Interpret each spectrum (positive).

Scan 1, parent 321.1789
Other peaks, <10%	110.0713 156.0454 156.0741 232.1714 266.1402 293.1530 312.1739
Main peaks, >10%	138.0145 155.0424 [C4H8N2NaO3+] 304.1509 [C15H23NNaO4+ loss of NH3] 321.1792 [precursor]
Result: Likely formula C15H26N2O4 ([M+Na]+, ion C15H26N2NaO4+). Class: Carboxylic acids and derivatives. Observed at 320 s.

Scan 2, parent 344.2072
Other peaks, <10%	81.0691 [C6H9+] 83.0835 93.0690 95.0475 96.0437 107.0849 [C8H11+] 113.0723 116.0408 122.1033 124.0380 125.0272 142.0486 [C6H8NO3+] 143.0326 149.1315 [C11H17+] 159.0766 197.0630 298.2353
Main peaks, >10%	114.0550 [C5H8NO2+] 115.0384 [C5H7O3+] 160.0602 [C6H10NO4+] 161.0437 [C6H9O5+] 178.0699 [C6H12NO5+]
Result: Likely formula C17H29NO6 ([M+H]+, ion C17H30NO6+). Class: Carboxylic acids and derivatives. Observed at 327 s.
Ranked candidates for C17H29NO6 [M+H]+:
- C=CCCCCCCCCC(=O)NC(CCC(O)C(=O)O)C(=O)O (in silico): 0.14
- C=CCCCCCCCCC(=O)NC(C(=O)O)C(O)CCC(=O)O (in silico): 0.04
- not listed: 0.82

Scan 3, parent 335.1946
Other peaks, <10%	75.0234 102.0551 [C4H8NO2+] 107.0838 149.0956 [C10H13O+] 150.0294 151.0477 [C5H8N2NaO2+] 152.0308 [C5H7NNaO3+] 192.1754 193.1808 221.1162 224.1915 318.1691
Main peaks, >10%	149.0262 166.0522 167.0574 168.0520 [C7H8N2O3+•] 169.0583 [C5H10N2NaO3+] 194.1518 [C10H21NNaO+] 195.1587 222.1859 [C14H24NO+] 223.1905 268.1908 [C15H26NO3+ loss of CH2NNaO] 269.1953 270.1992 335.1917 [precursor]
Result: Tentative composition C16H28N2NaO4+. This ion alone may not settle the call. Observed at 324 s.

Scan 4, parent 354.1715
Other peaks, <10%	96.0057 142.0297 153.0003 166.0480 [C6H9NNaO3+] 167.0542 189.0377 190.0296 194.0795 206.1521 [C11H21NNaO+] 208.0945 [C9H15NNaO3+] 219.1744 [C15H23O+] 220.0940 [C10H15NNaO3+] 234.1063 240.0226 264.1517 292.1765 336.1609 339.1463
Main peaks, >10%	124.0355 139.0231 152.0308 [C5H7NNaO3+] 188.0349 [C5H11NNaO3S+] 222.1099 [C10H17NNaO3+] 263.1494 290.1729 [C15H25NNaO3+ loss of CH4OS] 291.1763 354.1722 [precursor]
Result: Likely formula C16H29NO4S ([M+Na]+, ion C16H29NNaO4S+). Class: Carboxylic acids and derivatives. This ion alone may not settle the call. Observed at 325 s.

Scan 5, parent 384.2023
Other peaks, <10%	81.0704 [C6H9+] 84.0449 [C4H6NO+] 93.0703 [C7H9+] 107.0857 [C8H11+] 110.0611 112.0389 [C5H6NO2+] 124.0391 [C6H6NO2+] 130.0497 [C5H8NO3+] 136.0395 [C7H6NO2+] 139.0383 [C7H7O3+] 144.0641 155.0348 161.0637 183.0304 201.0569
Main peaks, >10%	114.0546 [C5H8NO2+] 138.0544 [C7H8NO2+] 140.0338 [C6H6NO3+] 149.1315 [C11H17+] 154.0503 [C7H8NO3+] 160.0603 [C6H10NO4+] 182.0443 [C8H8NO4+] 184.0601 [C8H10NO4+] 200.0553 [C8H10NO5+] 202.0705 [C8H12NO5+] 218.0655 [C8H12NO6+] 220.0807 [C8H14NO6+] 368.2093
Result: Tentative composition C19H30NO7+. Observed at 332 s.

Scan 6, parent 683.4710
Other peaks, <10%	188.0339 263.1493 291.1768
Main peaks, >10%	290.1726 354.1713 [C22H20N5+] 355.1740
Result: Tentatively the lipid FA 11:1 amide of citrulline (C17H31N3O4, [2M+H]+). This ion alone may not settle the call. Observed at 324 s.

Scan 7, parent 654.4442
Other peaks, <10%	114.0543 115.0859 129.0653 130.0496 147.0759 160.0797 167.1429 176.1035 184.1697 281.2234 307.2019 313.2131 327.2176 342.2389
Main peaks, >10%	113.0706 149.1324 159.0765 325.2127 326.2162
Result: Fragments with one fitting formula: 167.1429 C11H19O+, 159.0765 C6H11N2O3+, 149.1324 C11H17+, 130.0496 C5H8NO3+, 113.0706 C5H9N2O+. Tentative formulas, best first: C33H60N5O8+, score 0.15. Observed at 322 s.

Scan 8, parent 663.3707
Other peaks, <10%	149.0259 [C5H9O3S+] 167.0555 168.0510 222.1853 [C14H24NO+] 314.1784 [C16H28NO3S+] 333.1929 334.1880 354.1717
Main peaks, >10%	166.0530 [C5H12NO3S+] 268.1908 [C15H26NO3+] 269.1946 332.1897 [C16H30NO4S+]
Result: Likely formula C16H29NO4S ([2M+H]+, ion C32H59N2O8S2+). Class: Carboxylic acids and derivatives. This ion alone may not settle the call. Observed at 325 s.

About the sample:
MS platform: maXis
Preparation in this study: Fatty acids chemically coupled to amines; crude mixtures analysed by LC-MS/MS on a Bruker maXis Q-ToF in positive mode, Kinetex polar C18 column, water/acetonitrile with 0.1% formic acid gradient.
Run type: standard
Method: LC-MS/MS positive mode, maXis Q-ToF
Material: synthetic N-acyl amide mixture from C11:1 fatty acid
Title: Synthetic mixtures of acyl amides
Accession: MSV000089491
